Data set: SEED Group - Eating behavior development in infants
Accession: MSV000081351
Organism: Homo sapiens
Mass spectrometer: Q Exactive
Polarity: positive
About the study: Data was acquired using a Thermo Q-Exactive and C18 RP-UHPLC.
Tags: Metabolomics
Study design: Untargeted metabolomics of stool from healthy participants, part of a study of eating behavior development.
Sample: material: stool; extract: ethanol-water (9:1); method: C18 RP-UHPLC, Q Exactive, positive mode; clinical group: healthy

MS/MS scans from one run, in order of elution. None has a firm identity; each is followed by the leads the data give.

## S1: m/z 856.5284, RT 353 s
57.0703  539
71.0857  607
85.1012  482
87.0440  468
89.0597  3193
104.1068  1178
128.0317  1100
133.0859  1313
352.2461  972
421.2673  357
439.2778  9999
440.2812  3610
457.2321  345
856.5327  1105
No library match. No formula scored well. Fragments with one fitting formula: 104.1068 C5H14NO+, 89.0597 C4H9O2+, 71.0857 C5H11+, 57.0703 C4H9+.

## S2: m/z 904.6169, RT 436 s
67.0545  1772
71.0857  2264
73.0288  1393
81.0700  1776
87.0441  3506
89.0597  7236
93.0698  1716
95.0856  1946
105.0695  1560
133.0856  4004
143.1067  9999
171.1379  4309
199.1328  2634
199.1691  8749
Ion C44H90NO17+, likely [M+NH4]+ of C44H86O17; structure open.
Fragment ions: 199.1691 C12H23O2+; 199.1328 C11H19O3+; 171.1379 C10H19O2+; 143.1067 C8H15O2+; 105.0695 C8H9+; 95.0856 C7H11+; 93.0698 C7H9+; 89.0597 C4H9O2+; 87.0441 C4H7O2+; 81.0700 C6H9+; 73.0288 C3H5O2+; 71.0857 C5H11+; 67.0545 C5H7+

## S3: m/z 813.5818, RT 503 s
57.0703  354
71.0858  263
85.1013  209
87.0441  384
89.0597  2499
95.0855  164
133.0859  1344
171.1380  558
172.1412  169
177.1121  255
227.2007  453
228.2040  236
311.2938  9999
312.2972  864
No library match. No formula scored well. Fragments with one fitting formula: 171.1380 C10H19O2+, 89.0597 C4H9O2+.

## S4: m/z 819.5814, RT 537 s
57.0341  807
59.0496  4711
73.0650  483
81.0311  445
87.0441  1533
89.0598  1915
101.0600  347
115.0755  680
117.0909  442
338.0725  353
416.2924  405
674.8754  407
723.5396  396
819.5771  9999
Tentative composition C42H84NaO13+. This ion alone may not settle the call.
Fragment ions: 819.5771 precursor; 117.0909 C6H13O2+; 115.0755 C6H11O2+; 101.0600 C5H9O2+; 89.0598 C4H9O2+; 87.0441 C4H7O2+; 81.0311 C3H6NaO+; 73.0650 C4H9O+; 59.0496 C3H7O+; 57.0341 C3H5O+
